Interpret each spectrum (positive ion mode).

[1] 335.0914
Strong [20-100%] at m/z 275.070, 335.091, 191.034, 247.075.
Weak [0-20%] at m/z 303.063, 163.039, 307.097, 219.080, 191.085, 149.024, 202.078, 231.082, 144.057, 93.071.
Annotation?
Composition C20H15O5+; not identified further. It comes off at 299 s.

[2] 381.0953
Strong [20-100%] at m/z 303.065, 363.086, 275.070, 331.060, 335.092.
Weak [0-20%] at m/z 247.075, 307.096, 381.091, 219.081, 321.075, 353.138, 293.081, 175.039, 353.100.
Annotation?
Ion formula probably C21H17O7+. It comes off at 295 s.

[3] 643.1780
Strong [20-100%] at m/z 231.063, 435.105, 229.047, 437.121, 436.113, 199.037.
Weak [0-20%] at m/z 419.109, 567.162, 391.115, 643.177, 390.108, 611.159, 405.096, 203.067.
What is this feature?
Fragments: 435.105 C22H20NaO8+, 231.063 C11H12NaO4+. Ion C33H32NaO12+, likely [M+Na]+ of C33H32O12; structure open. It comes off at 300 s.

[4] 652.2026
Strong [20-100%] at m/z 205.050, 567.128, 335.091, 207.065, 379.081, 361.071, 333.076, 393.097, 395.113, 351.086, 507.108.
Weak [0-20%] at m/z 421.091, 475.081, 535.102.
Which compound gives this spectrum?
Ion C33H34NO13+, likely [M+NH4]+ of C33H30O13; structure open. It comes off at 294 s.

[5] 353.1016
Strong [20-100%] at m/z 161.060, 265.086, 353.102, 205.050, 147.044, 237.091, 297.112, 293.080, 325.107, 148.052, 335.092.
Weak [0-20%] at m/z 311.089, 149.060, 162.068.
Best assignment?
Assigned ions: 297.112 C18H17O4+, 265.086 C17H13O3+, 237.091 C16H13O2+, 205.050 C11H9O4+, 161.060 C10H9O2+, 147.044 C9H7O2+. Ion C20H17O6+, likely [M+H]+ of C20H16O6; structure open. It comes off at 300 s.
Candidates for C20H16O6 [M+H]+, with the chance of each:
- Viridin, COC1C(=O)c2coc3c2C(C)(c2ccc4c(c2C3=O)CCC4=O)C1O, p=0.08
- COc1cccc2c1OC(=O)C1C3C(=O)Oc4c(OC)cccc4C3C21, p=0.04
- something else, p=0.88

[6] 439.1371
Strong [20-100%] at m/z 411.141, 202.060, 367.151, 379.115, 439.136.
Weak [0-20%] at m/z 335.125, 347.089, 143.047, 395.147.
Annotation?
Ion C22H24NaO8+, likely [M+Na]+ of C22H24O8; structure open. It comes off at 299 s.

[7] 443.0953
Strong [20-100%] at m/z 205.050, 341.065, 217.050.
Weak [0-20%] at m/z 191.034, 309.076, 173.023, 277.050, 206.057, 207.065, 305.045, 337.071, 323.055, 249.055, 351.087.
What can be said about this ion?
Ion formula probably C22H19O10+. It comes off at 295 s.

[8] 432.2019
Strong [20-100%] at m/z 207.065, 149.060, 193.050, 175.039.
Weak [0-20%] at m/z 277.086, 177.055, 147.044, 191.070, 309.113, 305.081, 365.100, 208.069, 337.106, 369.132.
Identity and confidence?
Fragment formulas: 207.065 C11H11O4+, 193.050 C10H9O4+, 149.060 C9H9O2+. Ion C23H30NO7+, likely [M+NH4]+ of C23H26O7; structure open. It comes off at 301 s.

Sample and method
Source: Stachytarpheta cayennensis
Instrument: Q Exactive
Preparation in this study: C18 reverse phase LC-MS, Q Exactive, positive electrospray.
Material: plant
Method: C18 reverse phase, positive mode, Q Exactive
Latitude and longitude as deposited: 21.62 N, 158.02 W
Extract: methanol-water (4:1)
Project: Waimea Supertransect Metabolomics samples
